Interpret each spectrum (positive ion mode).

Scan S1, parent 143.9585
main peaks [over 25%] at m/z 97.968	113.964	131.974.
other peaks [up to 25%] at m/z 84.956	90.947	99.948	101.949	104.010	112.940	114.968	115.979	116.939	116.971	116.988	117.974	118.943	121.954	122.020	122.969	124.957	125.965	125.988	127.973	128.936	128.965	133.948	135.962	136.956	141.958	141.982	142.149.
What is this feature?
Likely inorganic or metal-containing ion. Estimated probability 0.80. tR 15.0 min.

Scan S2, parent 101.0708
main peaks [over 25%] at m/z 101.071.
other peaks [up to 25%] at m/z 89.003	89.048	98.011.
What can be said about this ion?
Ion formula probably C4H9N2O+. This scan alone may not settle the call. tR 13.6 min.

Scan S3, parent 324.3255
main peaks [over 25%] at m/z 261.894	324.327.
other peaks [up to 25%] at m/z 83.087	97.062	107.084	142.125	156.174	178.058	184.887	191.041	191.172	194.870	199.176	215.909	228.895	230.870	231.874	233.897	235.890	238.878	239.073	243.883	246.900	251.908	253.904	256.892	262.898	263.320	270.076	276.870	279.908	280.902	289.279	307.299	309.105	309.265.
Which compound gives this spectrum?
Losses from the precursor: NH3 to 307.299. Fragments with one fitting formula: 156.174 C10H22N+. No formula scored well. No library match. tR 10.9 min.

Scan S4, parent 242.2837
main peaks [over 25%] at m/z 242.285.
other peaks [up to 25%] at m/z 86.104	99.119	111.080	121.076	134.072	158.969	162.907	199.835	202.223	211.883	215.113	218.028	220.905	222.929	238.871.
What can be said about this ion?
Ion formula probably C16H36N+. tR 11.6 min.

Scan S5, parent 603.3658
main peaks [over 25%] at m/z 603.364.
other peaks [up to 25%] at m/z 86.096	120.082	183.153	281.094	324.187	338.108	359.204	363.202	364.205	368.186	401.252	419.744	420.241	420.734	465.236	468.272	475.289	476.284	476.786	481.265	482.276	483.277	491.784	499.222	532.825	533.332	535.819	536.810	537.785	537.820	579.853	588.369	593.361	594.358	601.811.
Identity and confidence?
Fragments with one fitting formula: 120.082 C8H10N+, 86.096 C5H12N+. No formula scored well. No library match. tR 9.9 min.

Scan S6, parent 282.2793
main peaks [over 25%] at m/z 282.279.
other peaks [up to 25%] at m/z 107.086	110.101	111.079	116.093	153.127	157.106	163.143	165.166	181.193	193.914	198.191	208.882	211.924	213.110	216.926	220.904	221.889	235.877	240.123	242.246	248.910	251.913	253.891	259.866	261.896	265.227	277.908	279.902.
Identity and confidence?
Ion formula probably C18H36NO+. tR 10.0 min.

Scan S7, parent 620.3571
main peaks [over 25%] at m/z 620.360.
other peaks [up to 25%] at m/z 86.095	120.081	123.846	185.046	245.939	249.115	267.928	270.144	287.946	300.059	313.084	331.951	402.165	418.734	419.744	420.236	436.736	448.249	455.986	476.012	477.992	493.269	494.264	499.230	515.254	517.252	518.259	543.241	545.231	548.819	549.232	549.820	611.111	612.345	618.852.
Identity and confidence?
Fragments with one fitting formula: 120.081 C8H10N+, 86.095 C5H12N+. No formula scored well. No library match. tR 10.1 min.

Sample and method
Species: Citrus sinensis
Acquired on: maXis 4G
Preparation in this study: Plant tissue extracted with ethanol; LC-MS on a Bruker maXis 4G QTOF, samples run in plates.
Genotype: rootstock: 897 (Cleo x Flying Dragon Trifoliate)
Strain: Ruby Red
Material: Roots
Hlb disease rating: 3
Health: Sick
Dataset: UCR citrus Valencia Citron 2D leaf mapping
